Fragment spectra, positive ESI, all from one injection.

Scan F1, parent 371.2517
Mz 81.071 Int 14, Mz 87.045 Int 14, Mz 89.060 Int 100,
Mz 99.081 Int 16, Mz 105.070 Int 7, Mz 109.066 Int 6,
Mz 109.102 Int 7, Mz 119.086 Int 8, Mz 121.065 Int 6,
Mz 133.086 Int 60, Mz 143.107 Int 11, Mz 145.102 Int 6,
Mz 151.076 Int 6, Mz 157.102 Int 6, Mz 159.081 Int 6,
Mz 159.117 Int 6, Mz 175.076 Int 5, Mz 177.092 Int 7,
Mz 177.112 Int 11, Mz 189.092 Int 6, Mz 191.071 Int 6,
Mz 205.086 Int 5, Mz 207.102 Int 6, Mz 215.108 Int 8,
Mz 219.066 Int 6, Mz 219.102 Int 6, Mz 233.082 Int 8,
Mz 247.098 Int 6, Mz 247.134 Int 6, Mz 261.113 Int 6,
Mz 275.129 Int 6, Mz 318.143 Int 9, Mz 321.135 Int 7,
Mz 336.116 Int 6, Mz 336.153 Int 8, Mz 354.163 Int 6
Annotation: Fragments with one fitting formula: 119.086 C9H11+, 99.081 C6H11O+, 89.060 C4H9O2+, 87.045 C4H7O2+, 81.071 C6H9+. Often a marker: 89.060 (polyethylene glycol unit); isomers are possible. tR 221 s.

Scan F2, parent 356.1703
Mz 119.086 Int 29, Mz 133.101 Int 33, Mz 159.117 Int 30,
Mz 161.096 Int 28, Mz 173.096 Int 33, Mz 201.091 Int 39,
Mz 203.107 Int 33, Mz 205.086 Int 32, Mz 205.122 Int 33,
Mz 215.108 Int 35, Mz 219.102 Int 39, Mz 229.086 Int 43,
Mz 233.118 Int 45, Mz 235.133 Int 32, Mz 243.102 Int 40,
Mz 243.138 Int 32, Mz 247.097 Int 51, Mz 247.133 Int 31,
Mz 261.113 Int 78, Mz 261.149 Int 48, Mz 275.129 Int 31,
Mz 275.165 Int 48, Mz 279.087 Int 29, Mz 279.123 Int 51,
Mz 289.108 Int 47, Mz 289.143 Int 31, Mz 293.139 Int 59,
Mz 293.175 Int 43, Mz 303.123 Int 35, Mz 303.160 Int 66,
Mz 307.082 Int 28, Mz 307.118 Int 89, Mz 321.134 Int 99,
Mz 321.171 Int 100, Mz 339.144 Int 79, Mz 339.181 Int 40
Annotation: Neutral losses: NH3 to 339.144, H2O + NH3 to 321.134. Likely formula C17H22O7 ([M+NH4]+, ion C17H26NO7+). tR 247 s.

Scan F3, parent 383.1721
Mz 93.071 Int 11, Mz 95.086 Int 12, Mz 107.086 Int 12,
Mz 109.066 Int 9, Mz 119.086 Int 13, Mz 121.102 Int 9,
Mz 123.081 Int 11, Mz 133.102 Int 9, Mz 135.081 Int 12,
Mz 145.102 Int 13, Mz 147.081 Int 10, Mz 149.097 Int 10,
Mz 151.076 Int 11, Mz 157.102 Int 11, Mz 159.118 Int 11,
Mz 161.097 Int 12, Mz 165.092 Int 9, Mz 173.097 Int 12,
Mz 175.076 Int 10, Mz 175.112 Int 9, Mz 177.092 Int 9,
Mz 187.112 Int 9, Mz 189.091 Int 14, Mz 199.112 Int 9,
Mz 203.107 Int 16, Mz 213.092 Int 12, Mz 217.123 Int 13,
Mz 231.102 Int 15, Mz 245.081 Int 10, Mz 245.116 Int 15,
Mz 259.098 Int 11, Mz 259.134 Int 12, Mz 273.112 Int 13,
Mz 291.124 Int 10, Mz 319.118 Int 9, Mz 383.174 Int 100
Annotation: Likely formula C19H26O8 ([M+H]+, ion C19H27O8+). A better scan would help confirm this. tR 276 s.

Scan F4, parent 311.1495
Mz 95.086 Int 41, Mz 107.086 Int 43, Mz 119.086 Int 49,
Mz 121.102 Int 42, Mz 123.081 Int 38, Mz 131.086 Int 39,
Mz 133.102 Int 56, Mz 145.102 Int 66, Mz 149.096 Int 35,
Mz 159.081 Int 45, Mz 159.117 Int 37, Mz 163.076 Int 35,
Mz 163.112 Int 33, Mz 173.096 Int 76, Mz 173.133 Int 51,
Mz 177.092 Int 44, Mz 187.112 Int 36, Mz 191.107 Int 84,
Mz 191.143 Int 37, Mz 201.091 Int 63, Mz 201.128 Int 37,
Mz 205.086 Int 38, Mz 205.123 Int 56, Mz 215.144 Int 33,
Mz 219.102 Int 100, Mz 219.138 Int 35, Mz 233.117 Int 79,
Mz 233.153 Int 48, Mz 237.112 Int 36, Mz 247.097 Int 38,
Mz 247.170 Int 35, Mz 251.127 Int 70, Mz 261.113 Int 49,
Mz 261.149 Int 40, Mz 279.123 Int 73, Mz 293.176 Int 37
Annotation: Neutral losses: CH4O to 279.123, C6H10O5 to 149.096, C6H12O6 to 131.086. Likely formula C16H22O6 ([M+H]+, ion C16H23O6+). tR 277 s.

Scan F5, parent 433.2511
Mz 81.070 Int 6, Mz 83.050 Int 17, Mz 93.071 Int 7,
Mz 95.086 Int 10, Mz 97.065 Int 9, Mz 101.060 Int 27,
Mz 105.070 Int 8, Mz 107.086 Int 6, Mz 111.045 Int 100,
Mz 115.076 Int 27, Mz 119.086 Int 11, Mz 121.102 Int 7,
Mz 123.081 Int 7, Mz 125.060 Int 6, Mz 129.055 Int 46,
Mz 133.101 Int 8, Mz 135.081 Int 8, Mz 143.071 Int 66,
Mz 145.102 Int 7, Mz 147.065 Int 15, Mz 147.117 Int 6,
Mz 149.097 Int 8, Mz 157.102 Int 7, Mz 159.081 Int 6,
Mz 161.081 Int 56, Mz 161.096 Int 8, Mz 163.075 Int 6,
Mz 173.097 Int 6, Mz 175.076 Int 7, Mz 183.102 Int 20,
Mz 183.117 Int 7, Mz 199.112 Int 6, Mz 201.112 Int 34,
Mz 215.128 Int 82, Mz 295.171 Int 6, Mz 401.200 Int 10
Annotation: Fragments with one fitting formula: 119.086 C9H11+, 115.076 C6H11O2+, 111.045 C6H7O2+, 101.060 C5H9O2+, 83.050 C5H7O+. Candidate ion formulas, none certain: C25H38O4P+ 0.79. Top candidate: [M+H]+ of C25H37O4P. tR 292 s.

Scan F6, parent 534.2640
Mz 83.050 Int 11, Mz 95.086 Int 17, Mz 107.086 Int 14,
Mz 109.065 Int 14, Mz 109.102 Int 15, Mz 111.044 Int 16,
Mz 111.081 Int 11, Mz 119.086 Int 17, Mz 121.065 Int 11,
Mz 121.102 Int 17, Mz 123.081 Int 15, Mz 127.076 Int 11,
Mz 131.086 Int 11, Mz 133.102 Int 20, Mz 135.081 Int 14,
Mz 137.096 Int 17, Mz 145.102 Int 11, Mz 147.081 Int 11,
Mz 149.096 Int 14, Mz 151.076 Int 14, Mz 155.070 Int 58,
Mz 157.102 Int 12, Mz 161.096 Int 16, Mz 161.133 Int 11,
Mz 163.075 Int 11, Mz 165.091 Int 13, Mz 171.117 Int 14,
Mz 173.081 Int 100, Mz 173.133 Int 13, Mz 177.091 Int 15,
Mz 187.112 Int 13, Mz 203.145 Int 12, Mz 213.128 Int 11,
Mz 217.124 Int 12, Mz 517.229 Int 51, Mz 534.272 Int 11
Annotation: Fragments with one fitting formula: 133.102 C10H13+, 121.102 C9H13+, 119.086 C9H11+, 111.044 C6H7O2+, 95.086 C7H11+. Candidate ion formulas, none certain: C35H36NO4+ 0.56. tR 300 s.

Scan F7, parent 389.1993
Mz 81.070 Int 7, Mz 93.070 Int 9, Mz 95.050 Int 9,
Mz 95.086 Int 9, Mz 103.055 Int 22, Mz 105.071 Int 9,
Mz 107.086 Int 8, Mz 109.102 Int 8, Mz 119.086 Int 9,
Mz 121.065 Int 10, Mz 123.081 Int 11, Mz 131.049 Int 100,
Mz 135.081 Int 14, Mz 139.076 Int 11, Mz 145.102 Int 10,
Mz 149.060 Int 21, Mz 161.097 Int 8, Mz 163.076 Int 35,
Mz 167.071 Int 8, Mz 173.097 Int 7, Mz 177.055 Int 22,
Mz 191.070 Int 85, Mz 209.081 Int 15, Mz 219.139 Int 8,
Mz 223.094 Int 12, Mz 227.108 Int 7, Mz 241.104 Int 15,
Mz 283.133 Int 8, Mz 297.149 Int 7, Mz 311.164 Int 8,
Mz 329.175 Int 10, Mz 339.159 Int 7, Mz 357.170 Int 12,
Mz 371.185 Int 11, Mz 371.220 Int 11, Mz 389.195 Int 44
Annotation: Fragments with one fitting formula: 145.102 C11H13+, 123.081 C8H11O+, 121.065 C8H9O+, 119.086 C9H11+, 103.055 C8H7+. Candidate ion formulas, none certain: C19H33O6S+ 0.23. tR 301 s.

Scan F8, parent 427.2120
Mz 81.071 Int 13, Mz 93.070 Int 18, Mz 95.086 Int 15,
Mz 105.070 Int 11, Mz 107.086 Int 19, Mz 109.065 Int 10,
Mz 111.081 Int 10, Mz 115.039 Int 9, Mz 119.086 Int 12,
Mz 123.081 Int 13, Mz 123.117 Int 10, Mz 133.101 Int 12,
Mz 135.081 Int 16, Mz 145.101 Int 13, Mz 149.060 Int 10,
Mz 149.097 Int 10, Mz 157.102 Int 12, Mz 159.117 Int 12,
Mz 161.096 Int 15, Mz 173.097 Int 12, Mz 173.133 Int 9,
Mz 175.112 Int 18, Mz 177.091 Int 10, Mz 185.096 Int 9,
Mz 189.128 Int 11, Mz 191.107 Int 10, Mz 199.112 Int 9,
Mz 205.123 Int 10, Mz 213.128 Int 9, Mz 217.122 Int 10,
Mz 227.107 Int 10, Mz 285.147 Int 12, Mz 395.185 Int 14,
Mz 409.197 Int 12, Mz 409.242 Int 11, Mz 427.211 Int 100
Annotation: Ion formula probably C25H31O6+. tR 308 s.

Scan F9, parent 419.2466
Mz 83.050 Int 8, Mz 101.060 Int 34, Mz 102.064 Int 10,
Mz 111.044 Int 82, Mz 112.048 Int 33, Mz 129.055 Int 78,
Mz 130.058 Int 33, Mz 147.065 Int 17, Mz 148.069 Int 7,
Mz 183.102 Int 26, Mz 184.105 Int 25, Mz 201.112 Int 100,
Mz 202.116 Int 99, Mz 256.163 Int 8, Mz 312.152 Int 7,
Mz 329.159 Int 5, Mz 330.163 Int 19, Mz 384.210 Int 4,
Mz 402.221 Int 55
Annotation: Likely magnesium adduct ion: MgC17H37N3O7+. tR 315 s.

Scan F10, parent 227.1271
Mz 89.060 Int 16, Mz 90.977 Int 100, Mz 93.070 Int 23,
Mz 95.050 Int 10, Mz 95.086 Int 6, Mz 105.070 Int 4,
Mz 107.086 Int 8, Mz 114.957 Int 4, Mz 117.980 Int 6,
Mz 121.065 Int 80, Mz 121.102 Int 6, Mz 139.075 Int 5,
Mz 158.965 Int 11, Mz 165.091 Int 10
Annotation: The ion is C12H19O4+. tR 380 s.

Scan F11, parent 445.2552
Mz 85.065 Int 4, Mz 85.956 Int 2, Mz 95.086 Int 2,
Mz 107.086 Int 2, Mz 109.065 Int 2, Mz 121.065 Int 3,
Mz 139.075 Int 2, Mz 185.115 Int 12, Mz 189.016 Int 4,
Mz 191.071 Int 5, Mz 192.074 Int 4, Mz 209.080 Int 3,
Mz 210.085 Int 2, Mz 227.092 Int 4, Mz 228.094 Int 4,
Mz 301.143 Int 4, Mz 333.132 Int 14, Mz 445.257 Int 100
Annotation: Ion formula probably C24H38NaO6+. tR 385 s.

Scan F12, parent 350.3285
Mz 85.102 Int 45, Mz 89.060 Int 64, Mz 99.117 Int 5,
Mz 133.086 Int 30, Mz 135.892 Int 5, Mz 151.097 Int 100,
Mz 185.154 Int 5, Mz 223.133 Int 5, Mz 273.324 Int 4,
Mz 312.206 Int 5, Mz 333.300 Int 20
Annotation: Tentatively 2-[2-(2-tridecoxyethoxy)ethoxy]ethanol, CCCCCCCCCCCCCOCCOCCOCCO or a related isomer (C19H40O4, [M+NH4]+). Likely class: Organooxygen compounds. tR 433 s.
Possible structures for C19H40O4 [M+NH4]+ (probability): 2-[2-(2-tridecoxyethoxy)ethoxy]ethanol, CCCCCCCCCCCCCOCCOCCOCCO, p=57%; something else, p=43%

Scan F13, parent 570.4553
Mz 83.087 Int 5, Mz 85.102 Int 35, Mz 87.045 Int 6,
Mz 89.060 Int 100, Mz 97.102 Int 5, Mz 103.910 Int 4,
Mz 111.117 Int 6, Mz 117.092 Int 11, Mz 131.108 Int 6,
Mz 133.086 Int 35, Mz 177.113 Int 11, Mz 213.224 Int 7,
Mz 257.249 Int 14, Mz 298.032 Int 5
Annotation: Likely formula C29H60O9 ([M+NH4]+, ion C29H64NO9+). tR 451 s.
Possible structures for C29H60O9 [M+NH4]+ (probability): CCCCCCCCCCCCCOCCOCCOCCOCCOCCOCCOCCOCCO, p=24%; CCCCCCCCCCCCOCCOCCOCCOCCOCCOCCOCCOCCOC, p=4%; CC(C)CCCCCCCCCCOCCOCCOCCOCCOCCOCCOCCOCCO, p=3%; something else, p=69%

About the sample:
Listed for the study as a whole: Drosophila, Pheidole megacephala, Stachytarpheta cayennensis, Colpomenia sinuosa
MS platform: Q Exactive
Preparation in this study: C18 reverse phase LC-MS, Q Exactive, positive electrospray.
Sample metadata: latitude and longitude as deposited: 21.62 N, 158.02 W; method: C18 reverse phase, positive mode, Q Exactive; extract: methanol (100%); material: seawater dissolved organic matter
Dataset: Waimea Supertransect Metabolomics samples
